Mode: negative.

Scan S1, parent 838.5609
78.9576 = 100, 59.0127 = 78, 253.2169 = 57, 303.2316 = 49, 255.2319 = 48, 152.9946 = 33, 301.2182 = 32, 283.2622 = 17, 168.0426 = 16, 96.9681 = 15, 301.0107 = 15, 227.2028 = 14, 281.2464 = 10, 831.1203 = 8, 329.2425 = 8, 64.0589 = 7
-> Ion formula probably C44H82NNaO10P-. This ion alone may not settle the call. (p = 0.84).
Fragment ions: 329.2425 C20H34NaO2- | 303.2316 C20H31O2- | 283.2622 C18H35O2- | 281.2464 C18H33O2- | 255.2319 C16H31O2- | 96.9681 H2O4P- | 78.9576 O3P- | 59.0127 C2H3O2-

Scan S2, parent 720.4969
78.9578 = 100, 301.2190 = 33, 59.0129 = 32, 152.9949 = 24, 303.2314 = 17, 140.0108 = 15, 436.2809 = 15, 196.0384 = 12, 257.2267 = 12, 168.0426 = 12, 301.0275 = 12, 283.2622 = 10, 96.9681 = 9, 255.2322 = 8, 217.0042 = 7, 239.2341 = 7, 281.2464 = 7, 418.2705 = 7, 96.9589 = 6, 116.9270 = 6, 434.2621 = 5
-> Probably PE O-36:6, C41H72NO7P, as [M-H]-. (p = 0.80).
Fragment ions: 436.2809 C21H43NO6P- | 418.2705 C21H41NO5P- | 303.2314 C20H31O2- | 283.2622 C18H35O2- | 281.2464 C18H33O2- | 257.2267 C19H29- | 255.2322 C16H31O2- | 217.0042 C11H6O3P- | 168.0426 C4H11NO4P- | 140.0108 C2H7NO4P- | 96.9681 H2O4P- | 78.9578 O3P- | 59.0129 C2H3O2-

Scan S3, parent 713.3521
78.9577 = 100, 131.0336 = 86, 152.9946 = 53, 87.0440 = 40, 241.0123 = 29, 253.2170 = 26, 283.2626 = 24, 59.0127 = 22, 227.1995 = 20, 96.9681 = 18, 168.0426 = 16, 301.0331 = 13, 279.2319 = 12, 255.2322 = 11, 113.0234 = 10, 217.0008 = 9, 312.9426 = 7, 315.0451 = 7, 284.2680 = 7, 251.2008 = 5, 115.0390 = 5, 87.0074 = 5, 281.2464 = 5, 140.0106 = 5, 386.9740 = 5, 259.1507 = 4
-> Tentatively the lipid PI 23:1;O2 (C32H59O15P, [M-H]-). (p = 0.64).
Fragment ions: 315.0451 C9H16O10P- | 312.9426 C3H6O15P- | 301.0331 C15H9O7- | 283.2626 C18H35O2- | 281.2464 C18H33O2- | 279.2319 C18H31O2- | 255.2322 C16H31O2- | 251.2008 C16H27O2- | 227.1995 C14H27O2- | 131.0336 C5H7O4- | 115.0390 C5H7O3- | 113.0234 C5H5O3- | 96.9681 H2O4P- | 87.0440 C4H7O2- | 87.0074 C3H3O3- | 78.9577 O3P- | 59.0127 C2H3O2-

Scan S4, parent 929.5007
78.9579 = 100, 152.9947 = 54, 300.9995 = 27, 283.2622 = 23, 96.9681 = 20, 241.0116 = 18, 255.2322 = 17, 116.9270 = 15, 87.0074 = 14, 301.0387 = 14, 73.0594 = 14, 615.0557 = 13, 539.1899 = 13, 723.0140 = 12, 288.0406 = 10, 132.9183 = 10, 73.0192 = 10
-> Probably PI 38:6;O3, C47H79O16P, as [M-H]-. (p = 0.74).
Fragment ions: 301.0387 C8H13O12- | 283.2622 C18H35O2- | 255.2322 C16H31O2- | 96.9681 H2O4P- | 87.0074 C3H3O3- | 78.9579 O3P-

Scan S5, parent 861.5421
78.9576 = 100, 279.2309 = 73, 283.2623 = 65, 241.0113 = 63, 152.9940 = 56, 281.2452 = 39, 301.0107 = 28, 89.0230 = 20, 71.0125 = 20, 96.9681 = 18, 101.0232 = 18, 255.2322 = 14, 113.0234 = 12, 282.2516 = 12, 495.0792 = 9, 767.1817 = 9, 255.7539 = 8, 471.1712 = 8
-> Unknown.

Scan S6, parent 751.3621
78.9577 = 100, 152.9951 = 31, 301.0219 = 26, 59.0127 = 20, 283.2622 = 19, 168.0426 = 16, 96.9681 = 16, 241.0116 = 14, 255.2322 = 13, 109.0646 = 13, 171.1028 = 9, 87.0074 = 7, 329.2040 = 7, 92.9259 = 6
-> Ion formula probably C35H60O15P-. Likely class: Glycerophospholipids. (p = 0.87).
Fragment ions: 283.2622 C18H35O2- | 255.2322 C16H31O2- | 109.0646 C7H9O- | 96.9681 H2O4P- | 87.0074 C3H3O3- | 78.9577 O3P- | 59.0127 C2H3O2-

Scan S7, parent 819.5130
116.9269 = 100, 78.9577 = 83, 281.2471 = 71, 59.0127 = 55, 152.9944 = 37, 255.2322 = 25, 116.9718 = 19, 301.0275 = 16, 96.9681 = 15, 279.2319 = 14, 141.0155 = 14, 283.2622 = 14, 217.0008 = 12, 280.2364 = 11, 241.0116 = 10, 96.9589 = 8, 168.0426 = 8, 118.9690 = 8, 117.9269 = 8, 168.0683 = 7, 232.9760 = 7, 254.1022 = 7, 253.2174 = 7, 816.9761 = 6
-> Composition C46H76O10P-; not identified further. (p = 0.98).
Fragment ions: 283.2622 C18H35O2- | 281.2471 C18H33O2- | 279.2319 C18H31O2- | 255.2322 C16H31O2- | 96.9681 H2O4P- | 78.9577 O3P- | 59.0127 C2H3O2-

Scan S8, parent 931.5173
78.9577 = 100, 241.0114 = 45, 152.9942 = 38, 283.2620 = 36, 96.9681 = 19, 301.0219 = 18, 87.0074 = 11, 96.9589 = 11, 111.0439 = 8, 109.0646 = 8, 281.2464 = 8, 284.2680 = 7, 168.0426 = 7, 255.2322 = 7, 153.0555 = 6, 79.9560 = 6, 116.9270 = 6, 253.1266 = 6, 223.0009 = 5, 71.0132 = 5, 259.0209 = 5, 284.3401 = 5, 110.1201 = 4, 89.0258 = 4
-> Tentatively the lipid PI 38:5;O3 (C47H81O16P, [M-H]-). (p = 0.69).
Fragment ions: 283.2620 C18H35O2- | 281.2464 C18H33O2- | 259.0209 C6H12O9P- | 255.2322 C16H31O2- | 253.1266 C10H21O7- | 153.0555 C8H9O3- | 111.0439 C6H7O2- | 109.0646 C7H9O- | 96.9681 H2O4P- | 87.0074 C3H3O3- | 78.9577 O3P- | 71.0132 C3H3O2-

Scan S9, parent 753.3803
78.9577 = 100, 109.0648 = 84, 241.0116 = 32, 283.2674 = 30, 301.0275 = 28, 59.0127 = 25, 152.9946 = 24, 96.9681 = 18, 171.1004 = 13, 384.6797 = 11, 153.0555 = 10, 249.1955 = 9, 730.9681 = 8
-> C35H62O15P-; most likely C35H63O15P as [M-H]-. No structure assigned. Likely class: Glycerophospholipids. (p = 0.86).
Fragment ions: 153.0555 C8H9O3- | 109.0648 C7H9O- | 96.9681 H2O4P- | 78.9577 O3P- | 59.0127 C2H3O2-

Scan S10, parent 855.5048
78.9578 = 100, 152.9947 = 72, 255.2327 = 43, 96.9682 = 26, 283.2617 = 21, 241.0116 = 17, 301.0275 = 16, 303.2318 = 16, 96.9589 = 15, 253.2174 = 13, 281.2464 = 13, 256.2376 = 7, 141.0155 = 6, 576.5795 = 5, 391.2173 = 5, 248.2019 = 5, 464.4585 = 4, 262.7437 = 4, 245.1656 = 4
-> C45H76O13P-; most likely C45H77O13P as [M-H]-. No structure assigned. Likely class: Glycerophospholipids. (p = 0.82).
Fragment ions: 303.2318 C20H31O2- | 283.2617 C18H35O2- | 281.2464 C18H33O2- | 96.9682 H2O4P- | 78.9578 O3P-

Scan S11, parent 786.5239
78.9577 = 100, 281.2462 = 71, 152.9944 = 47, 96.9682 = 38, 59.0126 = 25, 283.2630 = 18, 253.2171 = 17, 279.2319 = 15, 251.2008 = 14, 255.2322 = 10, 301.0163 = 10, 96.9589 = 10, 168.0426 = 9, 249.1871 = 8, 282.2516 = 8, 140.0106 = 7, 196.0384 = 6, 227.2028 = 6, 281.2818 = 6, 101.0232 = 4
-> Probably PS 36:2, C42H78NO10P, as [M-H]-. This scan alone may not settle the call. (p = 0.89).
Fragment ions: 283.2630 C18H35O2- | 281.2818 C19H37O- | 281.2462 C18H33O2- | 279.2319 C18H31O2- | 255.2322 C16H31O2- | 251.2008 C16H27O2- | 168.0426 C4H11NO4P- | 140.0106 C2H7NO4P- | 101.0232 C4H5O3- | 96.9682 H2O4P- | 78.9577 O3P- | 59.0126 C2H3O2-

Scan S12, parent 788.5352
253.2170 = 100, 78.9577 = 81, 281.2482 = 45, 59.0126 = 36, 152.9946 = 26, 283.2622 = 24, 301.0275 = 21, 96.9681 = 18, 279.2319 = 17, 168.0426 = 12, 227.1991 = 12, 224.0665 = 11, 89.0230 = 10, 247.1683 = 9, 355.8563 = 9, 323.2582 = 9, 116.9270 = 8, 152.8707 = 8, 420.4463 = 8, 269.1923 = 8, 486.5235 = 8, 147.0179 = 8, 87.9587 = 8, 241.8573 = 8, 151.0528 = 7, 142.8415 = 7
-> Composition C42H77NO10P-; not identified further. What was isolated is the M+2 isotope of that ion. (p = 0.96).

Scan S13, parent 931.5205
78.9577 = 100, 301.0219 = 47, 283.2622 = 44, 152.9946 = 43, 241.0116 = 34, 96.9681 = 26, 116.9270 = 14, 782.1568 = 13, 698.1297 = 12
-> Probably PI 38:5;O3, C47H81O16P, as [M-H]-. (p = 0.70).
Fragment ions: 283.2622 C18H35O2- | 96.9681 H2O4P- | 78.9577 O3P-

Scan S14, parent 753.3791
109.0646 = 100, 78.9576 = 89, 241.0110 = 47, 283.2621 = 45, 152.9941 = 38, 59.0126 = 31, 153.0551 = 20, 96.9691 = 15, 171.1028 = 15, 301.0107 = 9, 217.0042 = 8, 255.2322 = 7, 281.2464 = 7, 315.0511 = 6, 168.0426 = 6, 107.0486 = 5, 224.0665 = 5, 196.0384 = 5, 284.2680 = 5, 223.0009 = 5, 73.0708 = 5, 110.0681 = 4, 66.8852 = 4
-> C35H62O15P-; most likely C35H63O15P as [M-H]-. No structure assigned. Likely class: Glycerophospholipids. (p = 0.86).
Fragment ions: 283.2621 C18H35O2- | 281.2464 C18H33O2- | 255.2322 C16H31O2- | 241.0110 C6H10O8P- | 217.0042 C11H6O3P- | 153.0551 C8H9O3- | 109.0646 C7H9O- | 107.0486 C7H7O- | 96.9691 H2O4P- | 78.9576 O3P- | 59.0126 C2H3O2-

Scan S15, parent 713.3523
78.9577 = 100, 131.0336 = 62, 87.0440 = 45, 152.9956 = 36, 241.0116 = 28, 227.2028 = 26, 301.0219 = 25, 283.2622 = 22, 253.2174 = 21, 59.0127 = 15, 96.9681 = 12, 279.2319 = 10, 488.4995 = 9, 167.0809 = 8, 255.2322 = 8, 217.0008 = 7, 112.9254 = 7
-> Tentatively the lipid PI 23:1;O2 (C32H59O15P, [M-H]-). (p = 0.63).
Fragment ions: 283.2622 C18H35O2- | 279.2319 C18H31O2- | 255.2322 C16H31O2- | 131.0336 C5H7O4- | 96.9681 H2O4P- | 87.0440 C4H7O2- | 78.9577 O3P- | 59.0127 C2H3O2-

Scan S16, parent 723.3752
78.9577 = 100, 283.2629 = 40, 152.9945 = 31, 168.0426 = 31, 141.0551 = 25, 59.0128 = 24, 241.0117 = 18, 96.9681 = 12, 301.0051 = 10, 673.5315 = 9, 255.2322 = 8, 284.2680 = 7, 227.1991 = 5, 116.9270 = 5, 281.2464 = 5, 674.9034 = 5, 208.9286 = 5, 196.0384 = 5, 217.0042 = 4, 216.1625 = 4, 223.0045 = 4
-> No annotation.

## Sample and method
Study organism: Rattus norvegicus
Mass spectrometer: Thermo Q Exactive HF-X Orbitrap
Method: negative ion mode, reversed phase HSS T3
This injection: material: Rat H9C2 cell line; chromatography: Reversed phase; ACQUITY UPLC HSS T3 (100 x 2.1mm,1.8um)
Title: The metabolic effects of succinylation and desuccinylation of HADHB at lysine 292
